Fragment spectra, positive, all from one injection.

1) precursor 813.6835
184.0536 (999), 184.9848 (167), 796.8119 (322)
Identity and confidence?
Tentative composition C47H94N2O6P+. This scan alone may not settle the call. Observed at 3696 s.

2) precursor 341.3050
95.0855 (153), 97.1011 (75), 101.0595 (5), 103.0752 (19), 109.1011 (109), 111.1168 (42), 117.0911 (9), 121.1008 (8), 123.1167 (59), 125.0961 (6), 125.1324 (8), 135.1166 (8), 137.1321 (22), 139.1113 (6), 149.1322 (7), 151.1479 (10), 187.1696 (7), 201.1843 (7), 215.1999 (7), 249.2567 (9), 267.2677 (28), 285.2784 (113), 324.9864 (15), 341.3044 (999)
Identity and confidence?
Peaks explained: 285.2784 C18H37O2+, 109.1011 C8H13+, 97.1011 C7H13+, 95.0855 C7H11+. Ion C21H41O3+, likely [M+H]+ of C21H40O3; structure open. Observed at 3697 s.

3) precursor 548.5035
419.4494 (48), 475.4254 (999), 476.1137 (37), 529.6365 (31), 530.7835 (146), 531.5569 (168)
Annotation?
Tentative composition C35H66NO3+. This scan alone may not settle the call. Much of the strong signal is not assigned to this ion. Observed at 3701 s.

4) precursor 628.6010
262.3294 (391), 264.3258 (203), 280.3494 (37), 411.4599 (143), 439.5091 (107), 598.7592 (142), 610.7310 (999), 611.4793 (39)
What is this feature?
Ion formula C42H78NO2+; adduct and structure open. This scan alone may not settle the call. Much of the strong signal is not assigned to this ion. Observed at 3712 s.

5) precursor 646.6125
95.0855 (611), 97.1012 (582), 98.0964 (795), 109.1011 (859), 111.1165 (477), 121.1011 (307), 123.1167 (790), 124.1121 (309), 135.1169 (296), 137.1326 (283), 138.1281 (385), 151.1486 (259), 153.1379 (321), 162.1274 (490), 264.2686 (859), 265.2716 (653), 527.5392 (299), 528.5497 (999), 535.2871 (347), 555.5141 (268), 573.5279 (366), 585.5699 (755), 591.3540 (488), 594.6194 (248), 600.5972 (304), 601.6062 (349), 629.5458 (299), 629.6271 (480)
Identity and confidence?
Tentative composition C42H80NO3+. This scan alone may not settle the call. Observed at 3717 s.

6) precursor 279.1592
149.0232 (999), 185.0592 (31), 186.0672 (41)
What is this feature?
Tentatively Dibutyl phthalate, CCCCOC(=O)c1ccccc1C(=O)OCCCC or a related isomer (C16H22O4, [M+H]+). Likely class: Benzene and substituted derivatives. Observed at 3705 s.
Candidates for C16H22O4 [M+H]+, with the chance of each: 0.51 Dibutyl phthalate, CCCCOC(=O)c1ccccc1C(=O)OCCCC; 0.07 Diisobutyl phthalate, CC(C)COC(=O)c1ccccc1C(=O)OCC(C)C; 0.05 MEHP, CCCCC(CC)COC(=O)c1ccccc1C(=O)O; 0.37 other

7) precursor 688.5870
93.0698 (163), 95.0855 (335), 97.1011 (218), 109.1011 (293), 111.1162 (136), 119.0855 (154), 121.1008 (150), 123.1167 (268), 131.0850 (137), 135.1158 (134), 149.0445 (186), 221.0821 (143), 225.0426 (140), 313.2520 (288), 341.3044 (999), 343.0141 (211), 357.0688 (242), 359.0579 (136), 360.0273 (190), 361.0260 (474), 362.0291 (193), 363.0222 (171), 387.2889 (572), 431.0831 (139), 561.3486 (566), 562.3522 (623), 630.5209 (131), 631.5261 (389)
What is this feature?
Ion C43H78NO5+, likely [M+NH4]+ of C43H74O5; structure open. Likely class: Glycerolipids. Observed at 3701 s.

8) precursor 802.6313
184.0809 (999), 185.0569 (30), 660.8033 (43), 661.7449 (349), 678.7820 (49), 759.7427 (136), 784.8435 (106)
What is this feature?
Tentative composition C45H89NO8P+. Observed at 3713 s.

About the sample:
Organism or sample type: Homo sapiens
Mass spectrometer: LTQ Orbitrap Velos
Study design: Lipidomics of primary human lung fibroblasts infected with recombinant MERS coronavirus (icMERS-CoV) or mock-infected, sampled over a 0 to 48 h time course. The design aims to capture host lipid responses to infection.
Material: primary lung fibroblasts
Method: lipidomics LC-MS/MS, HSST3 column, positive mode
Treatment: mock infection (control)
Time: 36 h
Study: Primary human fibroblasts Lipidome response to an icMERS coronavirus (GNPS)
